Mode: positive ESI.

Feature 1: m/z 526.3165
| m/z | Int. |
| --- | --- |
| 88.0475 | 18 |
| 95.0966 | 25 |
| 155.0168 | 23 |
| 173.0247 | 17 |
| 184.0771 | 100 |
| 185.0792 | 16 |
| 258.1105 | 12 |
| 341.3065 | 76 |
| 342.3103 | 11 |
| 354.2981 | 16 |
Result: Ion formula probably C24H49NO9P+. This scan alone may not settle the call. Eluted at 441 s.

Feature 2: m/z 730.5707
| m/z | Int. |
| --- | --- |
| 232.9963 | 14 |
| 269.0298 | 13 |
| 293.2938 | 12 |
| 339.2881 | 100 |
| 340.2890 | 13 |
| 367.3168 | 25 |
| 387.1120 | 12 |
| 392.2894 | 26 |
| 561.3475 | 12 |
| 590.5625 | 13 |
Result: Probably PE O-36:2, C41H80NO7P, as [M+H]+. Eluted at 392 s.

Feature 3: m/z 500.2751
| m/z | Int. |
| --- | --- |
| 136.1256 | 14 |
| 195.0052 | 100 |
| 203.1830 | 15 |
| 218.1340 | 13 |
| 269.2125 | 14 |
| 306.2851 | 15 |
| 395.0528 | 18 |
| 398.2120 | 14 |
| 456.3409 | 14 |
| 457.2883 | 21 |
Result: Ion formula probably C23H44NNaO7P+. This scan alone may not settle the call. Eluted at 383 s.

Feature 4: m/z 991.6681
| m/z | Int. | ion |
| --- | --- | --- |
| 86.1096 | 8 |  |
| 104.1160 | 13 |  |
| 184.0777 | 10 |  |
| 268.8508 | 8 |  |
| 478.3261 | 9 |  |
| 496.3384 | 100 | C24H51NO7P+ |
| 497.3465 | 47 |  |
| 498.3433 | 10 |  |
| 518.3178 | 16 |  |
| 991.6680 | 45 | C48H101N2O14P2+ precursor |
Result: The ion is C48H101N2O14P2+. This scan alone may not settle the call. Eluted at 409 s.

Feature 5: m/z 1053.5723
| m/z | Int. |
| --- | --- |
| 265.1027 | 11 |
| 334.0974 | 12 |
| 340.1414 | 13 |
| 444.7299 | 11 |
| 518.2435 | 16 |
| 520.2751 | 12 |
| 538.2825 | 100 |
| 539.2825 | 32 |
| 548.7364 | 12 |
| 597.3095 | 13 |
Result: The ion is C52H90N2NaO14S2+. This scan alone may not settle the call. Some main peaks are unassigned, so the spectrum may be mixed. Eluted at 270 s.

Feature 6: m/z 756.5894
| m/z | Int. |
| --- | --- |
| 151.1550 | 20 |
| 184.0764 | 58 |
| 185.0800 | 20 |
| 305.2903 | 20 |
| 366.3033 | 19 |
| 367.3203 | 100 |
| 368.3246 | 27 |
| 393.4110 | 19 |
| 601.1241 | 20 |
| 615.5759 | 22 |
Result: Ion formula probably C43H83NO7P+. Eluted at 421 s.

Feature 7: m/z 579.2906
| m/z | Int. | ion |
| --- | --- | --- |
| 119.0904 | 9 |  |
| 165.0963 | 12 |  |
| 185.0290 | 10 | C4H9O8+ |
| 188.1597 | 12 |  |
| 225.9592 | 10 |  |
| 251.0969 | 10 |  |
| 253.1738 | 11 |  |
| 301.1420 | 100 |  |
| 302.1434 | 24 |  |
| 303.1398 | 10 |  |
Result: Ion formula probably C32H44NaO8+. This scan alone may not settle the call. Eluted at 448 s.

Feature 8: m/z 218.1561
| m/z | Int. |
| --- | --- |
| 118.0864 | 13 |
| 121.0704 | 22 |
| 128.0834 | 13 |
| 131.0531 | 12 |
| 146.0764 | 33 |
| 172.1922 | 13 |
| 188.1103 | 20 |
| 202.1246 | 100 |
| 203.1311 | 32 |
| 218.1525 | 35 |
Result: No formula scored well. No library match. Eluted at 435 s.

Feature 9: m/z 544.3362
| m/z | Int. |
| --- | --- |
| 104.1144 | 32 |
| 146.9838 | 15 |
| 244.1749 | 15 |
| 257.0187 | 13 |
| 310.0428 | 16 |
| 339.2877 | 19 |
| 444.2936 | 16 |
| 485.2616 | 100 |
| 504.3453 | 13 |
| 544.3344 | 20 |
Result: Ion C26H52NNaO7P+, likely [M+Na]+ of C26H52NO7P; structure open. Eluted at 419 s.

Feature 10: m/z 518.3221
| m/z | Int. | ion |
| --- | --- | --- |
| 86.1052 | 24 |  |
| 104.1142 | 34 |  |
| 105.1171 | 9 |  |
| 125.0056 | 13 |  |
| 184.0356 | 8 |  |
| 184.0761 | 100 | C12H10NO+ |
| 185.0829 | 12 | C12H11NO+• |
| 243.1357 | 8 | C9H24O5P+ |
| 252.2737 | 10 |  |
| 335.2568 | 10 | C21H35O3+ |
Result: Tentatively the lipid LPC 18:3 (C26H48NO7P, [M+H]+). Eluted at 379 s.

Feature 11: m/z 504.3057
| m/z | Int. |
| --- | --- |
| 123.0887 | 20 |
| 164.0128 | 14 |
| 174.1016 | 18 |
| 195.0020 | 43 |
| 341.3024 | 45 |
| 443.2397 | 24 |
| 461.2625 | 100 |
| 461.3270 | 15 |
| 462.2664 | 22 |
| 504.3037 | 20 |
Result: Probably LPE 18:0, C23H48NO7P, as [M+Na]+. Eluted at 445 s.

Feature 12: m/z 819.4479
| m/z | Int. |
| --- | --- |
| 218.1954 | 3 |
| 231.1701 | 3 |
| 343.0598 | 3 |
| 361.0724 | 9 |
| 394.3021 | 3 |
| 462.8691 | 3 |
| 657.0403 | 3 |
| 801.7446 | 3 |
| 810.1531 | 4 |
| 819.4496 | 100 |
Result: Ion formula probably C42H68NaO14+. This scan alone may not settle the call. Eluted at 340 s.

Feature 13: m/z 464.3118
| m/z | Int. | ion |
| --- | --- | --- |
| 84.0898 | 20 |  |
| 95.0942 | 11 |  |
| 198.0562 | 14 |  |
| 259.0848 | 11 |  |
| 292.3003 | 100 | C20H38N+ |
| 293.3026 | 23 |  |
| 310.3112 | 24 | C20H40NO+ |
| 311.3069 | 21 |  |
| 390.2762 | 17 | C20H41NO4P+ (loss of C3H6O2) |
| 446.3108 | 15 |  |
Result: Probably LPE O-18:2, C23H46NO6P, as [M+H]+. Eluted at 426 s.

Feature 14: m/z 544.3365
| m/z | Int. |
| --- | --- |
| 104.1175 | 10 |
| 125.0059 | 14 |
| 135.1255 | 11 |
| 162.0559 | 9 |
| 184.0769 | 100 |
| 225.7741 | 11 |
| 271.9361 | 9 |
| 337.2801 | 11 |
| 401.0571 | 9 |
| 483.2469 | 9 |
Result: Ion formula probably C28H51NO7P+. This scan alone may not settle the call. Eluted at 392 s.

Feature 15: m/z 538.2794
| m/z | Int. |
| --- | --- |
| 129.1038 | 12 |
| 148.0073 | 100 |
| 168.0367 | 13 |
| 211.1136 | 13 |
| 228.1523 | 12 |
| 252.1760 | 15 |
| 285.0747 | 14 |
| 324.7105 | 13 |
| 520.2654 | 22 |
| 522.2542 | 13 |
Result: The ion is C26H45NNaO7S+. This scan alone may not settle the call. Eluted at 254 s.

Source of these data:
Organism: Mus musculus
Mass spectrometer: maXis
Sample: extract: ethanol-water (9:1); method: extraction ethanol-water (9:1); C18 positive ESI; health: healthy; genotype: germ free; sex: female
Data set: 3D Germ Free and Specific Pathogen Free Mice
Keywords: mouse
